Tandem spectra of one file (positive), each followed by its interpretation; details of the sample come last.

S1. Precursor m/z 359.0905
{"mz": 91.0531, "int": 9.7} (C7H7+)|{"mz": 110.0683, "int": 8.9}|{"mz": 116.0700, "int": 71.7} (C5H10NO2+)|{"mz": 119.0490, "int": 14.7} (C8H7O+)|{"mz": 129.1031, "int": 13.9} (C6H13N2O+)|{"mz": 134.0932, "int": 8.3}|{"mz": 136.0758, "int": 100.0} (C8H10NO+)|{"mz": 137.0789, "int": 10.0}|{"mz": 141.1008, "int": 9.6} (C7H13N2O+)|{"mz": 147.1136, "int": 10.1} (C6H15N2O2+)|{"mz": 148.0608, "int": 12.4} (C5H10NO4+)|{"mz": 149.0242, "int": 8.4}|{"mz": 157.0603, "int": 14.9} (C6H9N2O3+)|{"mz": 164.0827, "int": 8.8}|{"mz": 175.0876, "int": 9.8}|{"mz": 178.0710, "int": 18.1} (C6H12NO5+)|{"mz": 179.0754, "int": 19.5} (C10H13NS+•)|{"mz": 183.1482, "int": 11.4}|{"mz": 184.0435, "int": 10.5}|{"mz": 184.0999, "int": 8.3}|{"mz": 185.0549, "int": 12.7} (C7H9N2O4+)|{"mz": 185.1631, "int": 21.0}|{"mz": 189.0855, "int": 10.9} (C7H13N2O4+)|{"mz": 211.1048, "int": 13.2}|{"mz": 216.0324, "int": 46.8} (C8H10NO4S+)|{"mz": 224.0770, "int": 9.7} (C7H14NO7+)|{"mz": 225.0783, "int": 15.3}|{"mz": 245.1117, "int": 8.6} (C10H17N2O5+)
ID: Ion C14H19N2O7S+, likely [M+H]+ of C14H18N2O7S; structure open. Likely class: Carboxylic acids and derivatives. RT 44 s.
Structure candidates for C14H18N2O7S [M+H]+, most likely first: NC(Cc1ccc(OS(=O)(=O)O)cc1)C(=O)N1CCCC1C(=O)O (in silico) (0.20); other (0.80)

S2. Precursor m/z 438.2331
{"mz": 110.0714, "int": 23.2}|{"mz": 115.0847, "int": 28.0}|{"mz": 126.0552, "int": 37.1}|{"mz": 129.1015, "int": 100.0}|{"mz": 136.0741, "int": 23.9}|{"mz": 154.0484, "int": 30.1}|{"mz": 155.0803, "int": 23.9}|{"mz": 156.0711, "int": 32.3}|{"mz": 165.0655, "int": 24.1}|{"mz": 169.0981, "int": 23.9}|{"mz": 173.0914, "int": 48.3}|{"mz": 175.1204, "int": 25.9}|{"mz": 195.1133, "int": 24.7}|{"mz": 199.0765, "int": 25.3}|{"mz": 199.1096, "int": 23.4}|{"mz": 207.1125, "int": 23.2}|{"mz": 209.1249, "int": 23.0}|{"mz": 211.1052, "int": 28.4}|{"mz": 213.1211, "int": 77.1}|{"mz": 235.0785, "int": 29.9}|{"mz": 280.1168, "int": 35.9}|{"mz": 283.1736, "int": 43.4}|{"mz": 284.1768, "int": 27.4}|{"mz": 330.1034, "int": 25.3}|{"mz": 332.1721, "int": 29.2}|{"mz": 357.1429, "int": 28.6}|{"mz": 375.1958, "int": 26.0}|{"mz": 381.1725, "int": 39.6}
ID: By mass alone: 126.0552 C6H8NO2+. RT 49 s.

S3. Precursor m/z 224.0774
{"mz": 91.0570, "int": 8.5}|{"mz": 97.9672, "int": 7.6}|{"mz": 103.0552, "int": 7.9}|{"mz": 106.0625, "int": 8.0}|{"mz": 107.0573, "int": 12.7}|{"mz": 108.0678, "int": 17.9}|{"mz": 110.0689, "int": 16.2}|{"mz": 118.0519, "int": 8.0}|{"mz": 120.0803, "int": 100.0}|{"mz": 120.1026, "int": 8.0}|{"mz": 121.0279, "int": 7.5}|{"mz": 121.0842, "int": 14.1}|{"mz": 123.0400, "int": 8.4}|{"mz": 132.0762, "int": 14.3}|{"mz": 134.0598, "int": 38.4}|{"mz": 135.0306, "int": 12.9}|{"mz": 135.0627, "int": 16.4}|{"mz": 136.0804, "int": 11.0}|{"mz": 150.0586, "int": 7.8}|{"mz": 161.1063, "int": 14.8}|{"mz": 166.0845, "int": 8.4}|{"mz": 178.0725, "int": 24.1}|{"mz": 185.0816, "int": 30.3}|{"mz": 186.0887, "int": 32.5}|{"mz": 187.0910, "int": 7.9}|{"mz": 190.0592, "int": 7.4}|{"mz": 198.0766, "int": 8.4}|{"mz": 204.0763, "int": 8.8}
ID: Best ion formula, uncertain: C8H10N5O3+. The call may need more than this one scan. RT 51 s.

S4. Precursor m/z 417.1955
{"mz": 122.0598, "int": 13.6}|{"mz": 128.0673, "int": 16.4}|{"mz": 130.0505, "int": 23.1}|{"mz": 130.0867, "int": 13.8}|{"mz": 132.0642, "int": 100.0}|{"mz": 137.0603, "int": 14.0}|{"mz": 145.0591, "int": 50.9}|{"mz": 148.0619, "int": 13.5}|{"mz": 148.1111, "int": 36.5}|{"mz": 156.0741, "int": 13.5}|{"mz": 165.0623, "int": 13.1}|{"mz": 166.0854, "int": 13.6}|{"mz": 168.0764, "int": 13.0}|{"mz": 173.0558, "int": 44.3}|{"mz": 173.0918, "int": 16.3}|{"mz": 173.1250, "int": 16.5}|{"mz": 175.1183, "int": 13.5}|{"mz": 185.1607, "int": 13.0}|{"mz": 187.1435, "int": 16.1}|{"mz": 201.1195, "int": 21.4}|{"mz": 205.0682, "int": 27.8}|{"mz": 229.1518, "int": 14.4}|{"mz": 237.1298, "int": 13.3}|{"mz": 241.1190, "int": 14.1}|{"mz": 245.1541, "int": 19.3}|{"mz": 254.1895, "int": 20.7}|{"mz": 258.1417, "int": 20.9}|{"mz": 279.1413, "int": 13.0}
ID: Losses from the precursor: C6H12O6 to 237.1298. By mass alone: 148.1111 C10H14N+, 137.0603 C8H9O2+, 132.0642 C5H10NO3+, 130.0867 C6H12NO2+. RT 57 s.

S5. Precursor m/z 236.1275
{"mz": 90.0818, "int": 11.4}|{"mz": 103.0561, "int": 16.4}|{"mz": 104.0605, "int": 21.6}|{"mz": 105.0699, "int": 18.4} (C8H9+)|{"mz": 110.0710, "int": 27.5}|{"mz": 118.0647, "int": 11.1} (C8H8N+)|{"mz": 120.0796, "int": 100.0} (C8H10N+)|{"mz": 125.0232, "int": 14.3} (C6H5O3+)|{"mz": 128.0673, "int": 10.6}|{"mz": 130.0642, "int": 18.2} (C9H8N+)|{"mz": 130.1074, "int": 12.2}|{"mz": 131.0458, "int": 14.9}|{"mz": 132.0802, "int": 25.6} (C9H10N+)|{"mz": 136.0726, "int": 18.2}|{"mz": 144.1001, "int": 18.2}|{"mz": 146.0588, "int": 17.9} (C9H8NO+)|{"mz": 147.0794, "int": 14.6} (C10H11O+)|{"mz": 148.1117, "int": 11.6} (C10H14N+)|{"mz": 149.0515, "int": 11.0}|{"mz": 162.0679, "int": 38.9} (C10H10O2+•)|{"mz": 163.1207, "int": 11.8}|{"mz": 166.0858, "int": 25.7} (C9H12NO2+)|{"mz": 175.1185, "int": 18.2}|{"mz": 190.0576, "int": 22.6}|{"mz": 191.0605, "int": 11.3}|{"mz": 192.0641, "int": 15.5} (C10H10NO3+)|{"mz": 195.1111, "int": 13.8}|{"mz": 218.0554, "int": 13.1}
ID: Ion C13H18NO3+, likely [M+H]+ of C13H17NO3; structure open. RT 59 s.

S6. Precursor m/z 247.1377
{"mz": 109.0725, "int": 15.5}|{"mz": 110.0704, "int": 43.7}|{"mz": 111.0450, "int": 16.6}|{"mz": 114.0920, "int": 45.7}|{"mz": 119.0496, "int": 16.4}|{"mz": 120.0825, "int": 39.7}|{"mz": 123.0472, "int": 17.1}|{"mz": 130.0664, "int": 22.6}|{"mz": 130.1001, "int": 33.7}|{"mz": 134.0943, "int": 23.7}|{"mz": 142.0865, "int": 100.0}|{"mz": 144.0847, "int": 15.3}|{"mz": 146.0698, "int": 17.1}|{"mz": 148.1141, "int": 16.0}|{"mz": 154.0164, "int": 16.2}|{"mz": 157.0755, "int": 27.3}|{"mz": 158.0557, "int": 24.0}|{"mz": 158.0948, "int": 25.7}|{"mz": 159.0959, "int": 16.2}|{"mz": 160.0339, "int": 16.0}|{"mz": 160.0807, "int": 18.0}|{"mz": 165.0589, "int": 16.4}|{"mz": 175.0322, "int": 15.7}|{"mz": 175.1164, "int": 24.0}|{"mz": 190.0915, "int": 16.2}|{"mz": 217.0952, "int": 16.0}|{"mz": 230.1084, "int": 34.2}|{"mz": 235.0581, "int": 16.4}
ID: By mass alone: 110.0704 C5H8N3+. RT 60 s.

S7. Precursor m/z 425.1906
{"mz": 120.0808, "int": 29.6} (C8H10N+)|{"mz": 130.0544, "int": 11.4}|{"mz": 136.0751, "int": 14.3} (C8H10NO+)|{"mz": 140.0317, "int": 10.3}|{"mz": 152.0731, "int": 10.5}|{"mz": 154.0866, "int": 10.0} (C8H12NO2+)|{"mz": 164.0795, "int": 10.2}|{"mz": 164.1039, "int": 11.2}|{"mz": 166.0885, "int": 15.2}|{"mz": 176.0700, "int": 10.6} (C10H10NO2+)|{"mz": 178.0836, "int": 16.6}|{"mz": 189.0834, "int": 10.0}|{"mz": 196.0965, "int": 25.4} (C10H14NO3+)|{"mz": 198.1111, "int": 14.8} (C10H16NO3+)|{"mz": 200.0905, "int": 10.7} (C9H14NO4+)|{"mz": 208.0593, "int": 25.3} (C10H10NO4+)|{"mz": 214.1078, "int": 68.7} (C10H16NO4+)|{"mz": 229.1596, "int": 9.7} (C16H21O+)|{"mz": 232.1193, "int": 24.7} (C13H16N2O2+•)|{"mz": 244.1175, "int": 11.8} (C11H18NO5+)|{"mz": 263.1373, "int": 17.6} (C14H19N2O3+)|{"mz": 292.1168, "int": 21.0} (C15H18NO5+)|{"mz": 343.1671, "int": 12.1}|{"mz": 345.1387, "int": 14.3} (C15H23NO8+•)|{"mz": 389.1705, "int": 100.0} (C20H25N2O6+)|{"mz": 390.1739, "int": 17.4}|{"mz": 391.1841, "int": 12.5}|{"mz": 407.1816, "int": 17.7} (C20H27N2O7+)
ID: Ion C20H29N2O8+, likely [M+H]+ of C20H28N2O8; structure open. Likely class: Carboxylic acids and derivatives. This scan alone may not settle the call. RT 66 s.
Structure candidates for C20H28N2O8 [M+H]+, most likely first: O=C(O)C(Cc1ccccc1)NC(=O)C1CCCN1CC(=O)C(O)C(O)C(O)CO (in silico) (0.16); O=C(O)C(Cc1ccccc1)NC(=O)C1CCCN1CC1(O)OC(CO)C(O)C1O (in silico) (0.06); other (0.78)

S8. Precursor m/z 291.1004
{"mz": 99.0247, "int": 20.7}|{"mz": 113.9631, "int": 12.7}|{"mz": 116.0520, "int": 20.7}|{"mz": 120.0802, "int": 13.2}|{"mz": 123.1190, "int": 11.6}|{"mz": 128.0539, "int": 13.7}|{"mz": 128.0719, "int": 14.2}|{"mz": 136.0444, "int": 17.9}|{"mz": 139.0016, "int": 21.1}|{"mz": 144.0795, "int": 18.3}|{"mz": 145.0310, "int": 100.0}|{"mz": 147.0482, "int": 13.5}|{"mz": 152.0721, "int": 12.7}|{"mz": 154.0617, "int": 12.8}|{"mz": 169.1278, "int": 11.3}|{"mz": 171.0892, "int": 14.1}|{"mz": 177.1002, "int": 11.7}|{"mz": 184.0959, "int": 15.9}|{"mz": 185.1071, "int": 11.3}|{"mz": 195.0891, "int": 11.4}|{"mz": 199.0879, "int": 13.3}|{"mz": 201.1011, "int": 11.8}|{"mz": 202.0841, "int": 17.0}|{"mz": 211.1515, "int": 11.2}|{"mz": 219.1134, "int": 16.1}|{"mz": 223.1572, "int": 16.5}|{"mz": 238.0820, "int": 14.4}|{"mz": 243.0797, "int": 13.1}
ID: Tentative formulas, best first: C11H19N2O5S+ (score 0.41, explains 63%). By mass alone: 120.0802 C8H10N+. RT 71 s.

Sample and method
Listed for the study as a whole: Homo sapiens, Rattus norvegicus
Mass spectrometer: maXis
Preparation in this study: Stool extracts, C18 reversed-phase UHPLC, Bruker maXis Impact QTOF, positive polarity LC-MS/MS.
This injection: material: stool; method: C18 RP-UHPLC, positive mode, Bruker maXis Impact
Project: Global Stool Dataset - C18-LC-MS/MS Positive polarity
Tags: Stool
MassIVE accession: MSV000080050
